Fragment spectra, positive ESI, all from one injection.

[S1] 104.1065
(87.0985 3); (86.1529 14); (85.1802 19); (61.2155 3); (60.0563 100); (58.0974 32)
Best ion formula, uncertain: C5H14NO+. tR 1.9 min.

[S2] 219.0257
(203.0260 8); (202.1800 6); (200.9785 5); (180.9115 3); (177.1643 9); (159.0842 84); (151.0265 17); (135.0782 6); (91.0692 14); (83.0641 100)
Reads as inorganic or metal-containing ion. A better scan would help confirm this. tR 1.9 min.

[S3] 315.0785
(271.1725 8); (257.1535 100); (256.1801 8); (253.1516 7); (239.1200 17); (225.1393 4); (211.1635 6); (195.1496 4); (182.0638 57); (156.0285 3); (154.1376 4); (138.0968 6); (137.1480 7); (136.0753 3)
Best ion formula, uncertain: C10H16N2NaO8+. A better scan would help confirm this. Some main peaks are unassigned, so the spectrum may be mixed. tR 2.0 min.

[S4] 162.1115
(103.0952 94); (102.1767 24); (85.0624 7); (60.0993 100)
Best ion formula, uncertain: C7H16NO3+. A better scan would help confirm this. Some main peaks are unassigned, so the spectrum may be mixed. tR 2.1 min.

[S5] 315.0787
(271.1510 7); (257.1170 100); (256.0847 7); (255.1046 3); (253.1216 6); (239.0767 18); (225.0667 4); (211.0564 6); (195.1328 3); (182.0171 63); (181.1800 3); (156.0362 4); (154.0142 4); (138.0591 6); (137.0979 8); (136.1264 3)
Best ion formula, uncertain: C10H16N2NaO8+. A better scan would help confirm this. Some main peaks are unassigned, so the spectrum may be mixed. tR 3.1 min.

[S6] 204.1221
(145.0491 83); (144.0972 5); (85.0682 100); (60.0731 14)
The ion is C9H18NO4+. A better scan would help confirm this. Some main peaks are unassigned, so the spectrum may be mixed. tR 2.0 min.

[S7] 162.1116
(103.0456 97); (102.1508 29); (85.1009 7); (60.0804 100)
The ion is C7H16NO3+. Some main peaks are unassigned, so the spectrum may be mixed. tR 1.9 min.

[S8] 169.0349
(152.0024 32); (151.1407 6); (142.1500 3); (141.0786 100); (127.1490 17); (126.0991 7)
Best ion formula, uncertain: C5H5N4O3+. A better scan would help confirm this. Some main peaks are unassigned, so the spectrum may be mixed. tR 2.9 min.

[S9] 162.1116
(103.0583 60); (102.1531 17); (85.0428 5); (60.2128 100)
Best ion formula, uncertain: C7H16NO3+. A better scan would help confirm this. Some main peaks are unassigned, so the spectrum may be mixed. tR 1.9 min.

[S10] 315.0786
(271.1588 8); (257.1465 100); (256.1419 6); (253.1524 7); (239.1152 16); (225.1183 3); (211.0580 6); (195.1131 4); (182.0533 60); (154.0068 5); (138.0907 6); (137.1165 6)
Best ion formula, uncertain: C10H16N2NaO8+. A better scan would help confirm this. Some main peaks are unassigned, so the spectrum may be mixed. tR 2.6 min.

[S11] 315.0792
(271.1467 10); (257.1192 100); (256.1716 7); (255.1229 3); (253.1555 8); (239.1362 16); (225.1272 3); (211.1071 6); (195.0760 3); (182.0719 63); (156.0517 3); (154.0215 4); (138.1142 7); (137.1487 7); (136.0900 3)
Best ion formula, uncertain: C10H16N2NaO8+. A better scan would help confirm this. Some main peaks are unassigned, so the spectrum may be mixed. tR 5.0 min.

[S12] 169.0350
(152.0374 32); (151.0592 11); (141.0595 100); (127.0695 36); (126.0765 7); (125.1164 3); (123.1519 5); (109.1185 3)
Best ion formula, uncertain: C5H5N4O3+. A better scan would help confirm this. Some main peaks are unassigned, so the spectrum may be mixed. tR 3.7 min.

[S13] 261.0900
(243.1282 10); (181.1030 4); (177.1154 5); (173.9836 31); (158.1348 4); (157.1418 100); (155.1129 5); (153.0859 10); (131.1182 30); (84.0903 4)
The ion is C8H18N2NaO4S+. A better scan would help confirm this. Some main peaks are unassigned, so the spectrum may be mixed. tR 1.8 min.

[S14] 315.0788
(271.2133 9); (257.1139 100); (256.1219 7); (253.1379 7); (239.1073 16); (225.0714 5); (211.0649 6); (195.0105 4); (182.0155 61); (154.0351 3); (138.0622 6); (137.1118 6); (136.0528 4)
Best ion formula, uncertain: C10H16N2NaO8+. A better scan would help confirm this. Some main peaks are unassigned, so the spectrum may be mixed. tR 3.5 min.

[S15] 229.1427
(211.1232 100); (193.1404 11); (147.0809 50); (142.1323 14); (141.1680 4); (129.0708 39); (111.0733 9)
Best ion formula, uncertain: C12H21O4+. A better scan would help confirm this. Some main peaks are unassigned, so the spectrum may be mixed. tR 4.8 min.

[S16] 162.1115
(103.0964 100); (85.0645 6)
Best ion formula, uncertain: C7H16NO3+. A better scan would help confirm this. Some main peaks are unassigned, so the spectrum may be mixed. tR 2.2 min.

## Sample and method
Organism: Homo sapiens
Instrument: LTQ Orbitrap Velos (Thermo Scientific)
Preparation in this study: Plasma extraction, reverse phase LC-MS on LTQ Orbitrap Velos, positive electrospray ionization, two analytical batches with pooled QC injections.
Sample metadata: material: maternal plasma
Dataset: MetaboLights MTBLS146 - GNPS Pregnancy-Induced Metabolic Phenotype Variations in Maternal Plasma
Tags: Homo sapiens
